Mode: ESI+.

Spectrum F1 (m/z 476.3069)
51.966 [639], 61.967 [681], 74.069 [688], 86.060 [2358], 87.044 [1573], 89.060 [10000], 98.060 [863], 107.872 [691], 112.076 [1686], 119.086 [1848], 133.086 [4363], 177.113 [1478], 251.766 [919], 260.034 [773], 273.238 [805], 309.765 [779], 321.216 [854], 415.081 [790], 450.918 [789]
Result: Tentative composition C20H46NO11+. Likely class: Organooxygen compounds. tR 154 s.
Annotated peaks: m/z 87.044 C4H7O2+ | m/z 89.060 C4H9O2+ | m/z 119.086 C9H11+ | m/z 133.086 C6H13O3+ | m/z 177.113 C8H17O4+

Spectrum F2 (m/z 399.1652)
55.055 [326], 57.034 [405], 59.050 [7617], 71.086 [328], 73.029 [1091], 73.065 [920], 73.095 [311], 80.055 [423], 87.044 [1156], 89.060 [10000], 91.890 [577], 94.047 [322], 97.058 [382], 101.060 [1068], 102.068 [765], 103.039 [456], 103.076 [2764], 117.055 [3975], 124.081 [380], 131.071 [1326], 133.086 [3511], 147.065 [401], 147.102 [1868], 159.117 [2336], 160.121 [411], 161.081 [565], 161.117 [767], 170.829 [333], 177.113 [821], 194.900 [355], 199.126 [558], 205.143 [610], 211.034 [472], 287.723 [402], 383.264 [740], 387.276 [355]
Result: Tentative composition C19H27O9+. tR 176 s.
Annotated peaks: m/z 57.034 C3H5O+ | m/z 59.050 C3H7O+ | m/z 73.029 C3H5O2+ | m/z 73.065 C4H9O+ | m/z 87.044 C4H7O2+ | m/z 89.060 C4H9O2+ | m/z 101.060 C5H9O2+ | m/z 103.039 C4H7O3+ | m/z 103.076 C5H11O2+ | m/z 117.055 C5H9O3+ | m/z 131.071 C6H11O3+ | m/z 133.086 C6H13O3+ | m/z 147.065 C6H11O4+ | m/z 147.102 C7H15O3+ | m/z 159.117 C12H15+ | m/z 161.081 C7H13O4+ | m/z 161.117 C8H17O3+ | m/z 177.113 C8H17O4+ | m/z 205.143 C10H21O4+

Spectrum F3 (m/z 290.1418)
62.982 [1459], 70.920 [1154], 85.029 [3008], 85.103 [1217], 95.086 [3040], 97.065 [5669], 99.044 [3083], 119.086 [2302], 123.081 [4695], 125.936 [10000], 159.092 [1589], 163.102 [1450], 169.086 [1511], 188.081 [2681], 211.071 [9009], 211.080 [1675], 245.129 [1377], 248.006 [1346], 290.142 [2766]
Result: Composition C13H24NO4S+; not identified further. This scan alone may not settle the call. tR 189 s.

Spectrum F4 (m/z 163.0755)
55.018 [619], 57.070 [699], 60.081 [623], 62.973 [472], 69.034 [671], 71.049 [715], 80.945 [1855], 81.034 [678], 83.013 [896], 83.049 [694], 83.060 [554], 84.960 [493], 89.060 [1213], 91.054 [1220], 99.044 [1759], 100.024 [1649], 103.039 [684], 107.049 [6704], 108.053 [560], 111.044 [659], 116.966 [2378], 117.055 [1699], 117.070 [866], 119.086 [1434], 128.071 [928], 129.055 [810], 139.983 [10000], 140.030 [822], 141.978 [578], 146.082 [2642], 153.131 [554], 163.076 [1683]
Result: Tentative composition C10H11O2+. May be an in-source fragment. Some main peaks are unassigned, so the spectrum may be mixed. tR 204 s.

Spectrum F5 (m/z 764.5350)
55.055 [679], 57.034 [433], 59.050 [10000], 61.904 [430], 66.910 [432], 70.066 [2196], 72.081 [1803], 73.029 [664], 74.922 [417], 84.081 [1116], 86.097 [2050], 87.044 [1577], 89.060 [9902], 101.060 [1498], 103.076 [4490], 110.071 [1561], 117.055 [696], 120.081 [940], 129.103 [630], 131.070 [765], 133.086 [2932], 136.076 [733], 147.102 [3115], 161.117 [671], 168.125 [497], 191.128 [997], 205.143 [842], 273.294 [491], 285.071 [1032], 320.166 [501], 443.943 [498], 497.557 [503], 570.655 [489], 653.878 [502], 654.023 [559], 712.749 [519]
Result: By mass alone: 161.117 C8H17O3+, 147.102 C7H15O3+, 136.076 C8H10NO+, 133.086 C6H13O3+, 131.070 C6H11O3+, 129.103 C6H13N2O+, 120.081 C8H10N+, 117.055 C5H9O3+, 110.071 C5H8N3+, 103.076 C5H11O2+, 101.060 C5H9O2+, 89.060 C4H9O2+, 87.044 C4H7O2+, 86.097 C5H12N+, 84.081 C5H10N+, 73.029 C3H5O2+, 72.081 C4H10N+, 70.066 C4H8N+, 59.050 C3H7O+, 55.055 C4H7+. Possible markers: 133.086 (polyethylene glycol unit), 110.071 (histidine immonium), 89.060 (polyethylene glycol unit). tR 235 s.

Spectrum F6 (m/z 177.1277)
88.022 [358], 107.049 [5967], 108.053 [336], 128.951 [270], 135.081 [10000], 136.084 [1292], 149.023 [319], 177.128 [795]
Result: Tentative composition C12H17O+. May be an in-source fragment. tR 260 s.
Annotated peaks: m/z 107.049 C7H7O+ loss of C5H10 | m/z 135.081 C9H11O+ loss of C3H6 | m/z 177.128 C12H17O+ (precursor)

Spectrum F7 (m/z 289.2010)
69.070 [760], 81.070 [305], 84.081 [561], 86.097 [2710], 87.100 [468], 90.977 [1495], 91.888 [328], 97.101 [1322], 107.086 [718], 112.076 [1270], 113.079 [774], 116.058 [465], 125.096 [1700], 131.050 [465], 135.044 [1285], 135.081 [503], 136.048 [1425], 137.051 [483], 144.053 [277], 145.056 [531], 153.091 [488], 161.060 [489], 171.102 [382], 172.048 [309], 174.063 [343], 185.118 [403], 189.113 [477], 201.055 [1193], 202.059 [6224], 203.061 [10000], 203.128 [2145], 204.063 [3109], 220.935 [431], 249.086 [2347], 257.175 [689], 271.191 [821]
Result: By mass alone: 125.096 C8H13O+, 112.076 C6H10NO+, 97.101 C7H13+, 86.097 C5H12N+, 84.081 C5H10N+, 69.070 C5H9+. Possible markers: 86.097 (leucine or isoleucine immonium). tR 276 s.

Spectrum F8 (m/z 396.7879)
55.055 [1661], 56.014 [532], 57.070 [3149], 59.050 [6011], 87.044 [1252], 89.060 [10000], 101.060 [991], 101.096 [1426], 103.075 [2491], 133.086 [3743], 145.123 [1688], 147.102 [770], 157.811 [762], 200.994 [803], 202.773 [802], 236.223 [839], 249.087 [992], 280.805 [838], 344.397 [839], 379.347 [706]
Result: By mass alone: 147.102 C7H15O3+, 145.123 C8H17O2+, 133.086 C6H13O3+, 103.075 C5H11O2+, 101.096 C6H13O+, 101.060 C5H9O2+, 89.060 C4H9O2+, 87.044 C4H7O2+, 59.050 C3H7O+, 57.070 C4H9+. Possible markers: 133.086 (polyethylene glycol unit), 89.060 (polyethylene glycol unit). tR 278 s.

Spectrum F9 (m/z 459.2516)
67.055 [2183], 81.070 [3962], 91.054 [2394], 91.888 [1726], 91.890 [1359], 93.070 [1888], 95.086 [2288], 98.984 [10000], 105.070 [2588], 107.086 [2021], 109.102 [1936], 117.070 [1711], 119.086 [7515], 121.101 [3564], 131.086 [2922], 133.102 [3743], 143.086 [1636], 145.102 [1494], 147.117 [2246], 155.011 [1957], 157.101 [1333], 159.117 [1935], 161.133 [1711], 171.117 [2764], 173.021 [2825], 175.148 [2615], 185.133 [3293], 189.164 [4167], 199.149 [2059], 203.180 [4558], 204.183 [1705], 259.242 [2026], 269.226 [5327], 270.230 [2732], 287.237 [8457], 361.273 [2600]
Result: A weak lead: LPA 20:4, C23H39O7P, [M+H]+. tR 327 s.
Annotated peaks: m/z 67.055 C5H7+ | m/z 81.070 C6H9+ | m/z 91.054 C7H7+ | m/z 93.070 C7H9+ | m/z 95.086 C7H11+ | m/z 98.984 H4O4P+ | m/z 105.070 C8H9+ | m/z 107.086 C8H11+ | m/z 109.102 C8H13+ | m/z 117.070 C9H9+ | m/z 119.086 C9H11+ | m/z 121.101 C9H13+ | m/z 131.086 C10H11+ | m/z 133.102 C10H13+ | m/z 143.086 C11H11+ | m/z 145.102 C11H13+ | m/z 147.117 C11H15+ | m/z 155.011 C3H8O5P+ | m/z 157.101 C12H13+ | m/z 159.117 C12H15+ | m/z 161.133 C12H17+ | m/z 171.117 C13H15+ | m/z 173.021 C3H10O6P+ | m/z 175.148 C13H19+ | m/z 185.133 C14H17+ | m/z 189.164 C14H21+ | m/z 199.149 C15H19+ | m/z 203.180 C15H23+ | m/z 259.242 C19H31+ | m/z 269.226 C20H29+ | m/z 287.237 C20H31O+ | m/z 361.273 C23H37O3+ loss of H3PO4

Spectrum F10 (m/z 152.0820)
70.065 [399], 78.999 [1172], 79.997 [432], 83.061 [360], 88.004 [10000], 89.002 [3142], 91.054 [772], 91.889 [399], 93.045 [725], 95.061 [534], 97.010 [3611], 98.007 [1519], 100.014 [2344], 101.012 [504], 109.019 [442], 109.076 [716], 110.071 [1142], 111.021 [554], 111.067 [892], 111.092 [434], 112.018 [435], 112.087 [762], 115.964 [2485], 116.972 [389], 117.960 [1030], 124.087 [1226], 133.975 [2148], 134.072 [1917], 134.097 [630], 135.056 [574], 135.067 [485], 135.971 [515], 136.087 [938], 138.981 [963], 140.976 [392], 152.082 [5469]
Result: Composition C7H10N3O+; not identified further. tR 496 s.

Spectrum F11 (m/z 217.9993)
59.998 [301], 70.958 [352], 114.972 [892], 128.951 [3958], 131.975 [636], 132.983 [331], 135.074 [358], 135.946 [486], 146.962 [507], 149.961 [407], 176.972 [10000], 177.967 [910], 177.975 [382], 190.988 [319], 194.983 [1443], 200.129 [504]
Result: Likely inorganic or metal-containing ion. tR 523 s.

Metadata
Sample origin: Homo sapiens
Acquired on: Q Exactive
Study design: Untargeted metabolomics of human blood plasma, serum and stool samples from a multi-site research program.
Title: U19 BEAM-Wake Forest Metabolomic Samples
